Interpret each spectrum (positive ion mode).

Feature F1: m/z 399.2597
229.1556:100[C11H21N2O3+] 143.1172:26[C7H15N2O+] 183.1477:23[C10H19N2O+] 113.0687:7 230.1575:7 110.0686:5 183.0786:5 141.0644:5[C6H9N2O2+] 266.1137:5 84.0442:5[C4H6NO+] 215.1410:4 238.1247:4 96.0446:4 84.0798:3 226.1600:3 115.0850:3 120.0811:3
Assignment: C19H35N4O5+; most likely C19H34N4O5 as [M+H]+. No structure assigned. Estimated probability 0.86. Observed at 2.9 min.
Possible structures for C19H34N4O5 [M+H]+ (probability): CCC(C)C(NC(=O)C1CCCN1C(=O)C(NC(=O)C(C)N)C(C)C)C(=O)O, p=0.19 | CCC(C)C(NC(=O)C1CCCN1C(=O)C(NC(=O)CN)C(C)CC)C(=O)O (in silico), p=0.04 | CCC(C)C(NC(=O)C1CCCN1C(=O)C(CC(C)C)NC(=O)CN)C(=O)O (in silico), p=0.03 | something else, p=0.74

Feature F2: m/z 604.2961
227.1029:100[C10H15N2O4+] 233.1281:89[C13H17N2O2+] 326.1698:87 261.1224:86[C14H17N2O3+] 489.2321:66[C24H33N4O7+] 197.1280:65[C10H17N2O2+] 169.1350:45[C9H17N2O+] 360.1913:45 136.0746:36[C8H10NO+] 604.2928:34[C29H42N5O9+ (precursor)] 441.2278:23 229.1210:23[C15H17O2+] 262.1264:23 228.1019:22[C14H14NO2+] 461.2384:20 327.1742:20 116.0703:18[C5H10NO2+] 490.2369:17
Assignment: [M+H]+ of C29H41N5O9; probably beta-casochemotide-1, CC(C)C(NC(=O)C1CCCN1C(=O)C(N)Cc1ccc(O)cc1)C(=O)NC(CCC(=O)O)C(=O)N1CCCC1C(=O)O or a near isomer. Estimated probability 0.73. Observed at 2.8 min.
Possible structures for C29H41N5O9 [M+H]+ (probability): beta-casochemotide-1, CC(C)C(NC(=O)C1CCCN1C(=O)C(N)Cc1ccc(O)cc1)C(=O)NC(CCC(=O)O)C(=O)N1CCCC1C(=O)O, p=0.73 | something else, p=0.27

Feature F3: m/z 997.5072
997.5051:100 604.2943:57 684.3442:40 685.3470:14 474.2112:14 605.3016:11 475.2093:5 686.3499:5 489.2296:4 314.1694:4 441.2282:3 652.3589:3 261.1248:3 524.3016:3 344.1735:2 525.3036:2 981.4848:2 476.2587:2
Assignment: Best ion formula, uncertain: C46H69N12O13+. Estimated probability 0.58. Observed at 2.9 min.

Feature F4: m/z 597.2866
229.1546:100[C11H21N2O3+] 369.1329:22 314.1712:17 244.1325:16[C15H18NO2+] 213.0871:16 213.1192:15[C5H17N4O5+] 230.1143:15[C9H16N3O4+] 183.1506:14[C10H19N2O+] 344.1560:14 147.0711:11 209.0916:11[C10H13N2O3+] 201.1243:10[C9H17N2O3+] 211.1452:10[C11H19N2O2+] 244.0878:10 181.0931:9[C4H13N4O4+] 247.1097:9 304.1716:9[C21H22NO+] 102.0577:9
Assignment: C26H41N6O10+; most likely C26H40N6O10 as [M+H]+. No structure assigned. This scan alone may not settle the call. Estimated probability 0.85. Observed at 2.8 min.

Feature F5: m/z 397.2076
229.1535:100[C11H21N2O3+] 183.1499:47[C10H19N2O+] 143.1174:23[C7H15N2O+] 230.1570:15 141.0636:15 183.0779:13[C8H11N2O3+] 139.0858:12[C7H11N2O+] 266.1162:12 84.0412:10 239.1149:10 184.1583:8 127.0863:8[C6H11N2O+] 351.2076:8 86.0964:7[C5H12N+] 156.0925:7 215.1318:7 116.0697:7[C5H10NO2+] 120.0853:7
Assignment: C18H29N4O6+; most likely C18H28N4O6 as [M+H]+. No structure assigned. Likely class: Polypeptides. This scan alone may not settle the call. Estimated probability 0.89. Observed at 2.9 min.
Possible structures for C18H28N4O6 [M+H]+ (probability): CCC(C)C(NC(=O)C1CCCN1C(=O)CNC(=O)C1CCC(=O)N1)C(=O)O (in silico), p=0.11 | CC(C)CC(NC(=O)C1CCCN1C(=O)CNC(=O)C1CCC(=O)N1)C(=O)O (in silico), p=0.06 | something else, p=0.83

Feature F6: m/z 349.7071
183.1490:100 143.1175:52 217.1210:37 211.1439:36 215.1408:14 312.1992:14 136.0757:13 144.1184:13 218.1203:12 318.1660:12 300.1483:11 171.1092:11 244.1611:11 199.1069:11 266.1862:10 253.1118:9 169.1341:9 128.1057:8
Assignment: Unassigned. Observed at 2.8 min.

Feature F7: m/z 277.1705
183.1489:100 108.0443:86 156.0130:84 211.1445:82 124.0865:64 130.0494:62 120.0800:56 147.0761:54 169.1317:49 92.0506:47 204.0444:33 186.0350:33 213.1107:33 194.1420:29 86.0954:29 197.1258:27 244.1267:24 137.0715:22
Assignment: Fragments with one fitting formula: 86.0954 C5H12N+. Often a marker: 86.0954 (leucine or isoleucine immonium); isomers are possible. Observed at 2.8 min.

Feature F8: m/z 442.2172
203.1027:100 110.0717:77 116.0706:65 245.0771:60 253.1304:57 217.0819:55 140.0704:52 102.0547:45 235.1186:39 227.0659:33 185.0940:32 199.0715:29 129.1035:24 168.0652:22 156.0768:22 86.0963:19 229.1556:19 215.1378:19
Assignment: Fragments with one fitting formula: 116.0706 C5H10NO2+, 102.0547 C4H8NO2+, 86.0963 C5H12N+. Often a marker: 86.0963 (leucine or isoleucine immonium); isomers are possible. Observed at 2.9 min.

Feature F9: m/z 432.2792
133.0864:100[C6H13O3+] 89.0596:100[C4H9O2+] 177.1127:35[C8H17O4+] 173.1284:33 129.1022:24 147.0749:17 126.0561:14 183.1457:14 83.0629:13 120.0794:13 197.1283:13 87.0446:13[C4H7O2+] 110.0650:13 116.0734:13 217.0802:13 143.1225:12 199.1091:12 334.1812:12
Assignment: Best ion formula, uncertain: C18H42NO10+. This ion alone may not settle the call. Estimated probability 0.81. Observed at 2.9 min.

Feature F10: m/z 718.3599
530.2819:100 294.1773:66[C10H24N5O5+] 199.1065:58[C9H15N2O3+] 482.2550:49 441.2318:49 369.1749:34 718.3657:33[C30H52N7O13+ (precursor)] 500.2725:31 181.0975:26[C9H13N2O2+] 244.1257:25[C5H18N5O6+] 295.1855:24 243.1332:22 217.1177:21 387.1797:21 531.2841:18 201.0850:18 332.1785:18 171.1122:17[C8H15N2O2+]
Assignment: C30H52N7O13+; most likely C30H51N7O13 as [M+H]+. No structure assigned. This scan alone may not settle the call. Estimated probability 0.89. Observed at 2.8 min.

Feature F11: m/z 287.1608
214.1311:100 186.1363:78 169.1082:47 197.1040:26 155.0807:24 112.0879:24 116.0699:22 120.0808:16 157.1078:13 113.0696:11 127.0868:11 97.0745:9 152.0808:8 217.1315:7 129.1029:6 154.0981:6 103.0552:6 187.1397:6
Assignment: Ranked ion formulas (unconfirmed): C13H23N2O5+ (score 0.28, explains 94%). Fragments with one fitting formula: 116.0699 C5H10NO2+. Observed at 2.8 min.

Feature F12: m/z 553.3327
244.1292:100[C10H18N3O4+] 211.1436:26[C11H19N2O2+] 147.0764:18[C5H11N2O3+] 183.1494:13[C10H19N2O+] 245.1328:12 553.3337:6[C26H45N6O7+ (precursor)] 227.1037:5 169.1340:3 310.2083:3
Assignment: Tentatively CC(C)CC(N)C(=O)N1CCCC1C(=O)NC(C(=O)N1CCCC1C(=O)NC(CCC(N)=O)C(=O)O)C(C)C or a related isomer (C26H44N6O7, [M+H]+). Estimated probability 0.54. Observed at 2.8 min.
Possible structures for C26H44N6O7 [M+H]+ (probability): CC(C)CC(N)C(=O)N1CCCC1C(=O)NC(C(=O)N1CCCC1C(=O)NC(CCC(N)=O)C(=O)O)C(C)C, p=0.54 | CCC(C)C(N)C(=O)N1CCCC1C(=O)NC(C(=O)N1CCCC1C(=O)NC(CCC(N)=O)C(=O)O)C(C)C (in silico), p=0.07 | something else, p=0.39

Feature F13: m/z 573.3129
573.3170:100[C27H41N8O6+ (precursor)] 217.1338:67[C13H17N2O+] 183.1484:46[C10H19N2O+] 428.2122:38 230.1113:28 331.1580:28[C13H23N4O6+] 556.2866:24[C27H38N7O6+] 226.1224:23[C15H16NO+] 155.0798:23 244.1287:23 169.1083:21[C7H13N4O+] 213.1229:20 245.1277:18 413.2291:18 211.1441:17[C11H19N2O2+] 229.1561:15 476.2634:15[C22H34N7O5+] 197.1013:14
Assignment: C27H41N8O6+; most likely C27H40N8O6 as [M+H]+. No structure assigned. Estimated probability 0.89. Observed at 2.9 min.

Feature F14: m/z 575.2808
428.2125:100 203.0854:81[C16H11+] 175.0894:74 217.1329:63[C13H17N2O+] 120.0808:62[C8H10N+] 331.1624:52 127.0866:50[C6H11N2O+] 245.1270:47 229.1176:38 211.1443:38[C11H19N2O2+] 136.0777:37 229.1515:37 244.1289:36[C10H18N3O4+] 183.1518:32 226.1209:32 245.0773:30 575.2883:29[C27H39N6O8+ (precursor)] 217.0795:27
Assignment: C27H39N6O8+; most likely C27H38N6O8 as [M+H]+. No structure assigned. Estimated probability 0.87. Observed at 2.9 min.
Possible structures for C27H38N6O8 [M+H]+ (probability): CC(NC(=O)CNC(=O)C1CCCN1C(=O)C1CCCN1C(=O)C(N)Cc1ccccc1)C(=O)NC(CO)C(=O)O (in silico), p=0.14 | NC(=O)CCC(NC(=O)C1CCCN1C(=O)C1CCCN1C(=O)C(N)Cc1ccccc1)C(=O)NC(CO)C(=O)O, p=0.07 | something else, p=0.79

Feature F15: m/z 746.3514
244.1657:100[C11H22N3O3+] 746.3550:88[C35H52N7O9S+ (precursor)] 217.1339:58[C13H17N2O+] 682.3559:47 683.3668:23 245.1696:19 244.1306:17 226.1548:15[C11H20N3O2+] 356.1289:13 344.1821:13 259.0742:13 475.2003:11 488.2798:11 218.1352:9 503.1915:8 328.1329:7 411.2028:7 292.1305:6
Assignment: C35H52N7O9S+; most likely C35H51N7O9S as [M+H]+. No structure assigned. Estimated probability 0.85. Observed at 2.9 min.
Possible structures for C35H51N7O9S [M+H]+ (probability): CS(=O)CCC(NC(=O)C1CCC(=O)N1)C(=O)N1CCCC1C(=O)NC(Cc1ccccc1)C(=O)N1CCCC1C(=O)NC(CCCCN)C(=O)O (in silico), p=0.18 | something else, p=0.82

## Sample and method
Mass spectrometer: maXis
Time: 0 h
Treatment: Phenalanocholic acid
Setting: bioreactor
Title: Bile Acid Bioreactor Samples
Keywords: Bile Acids
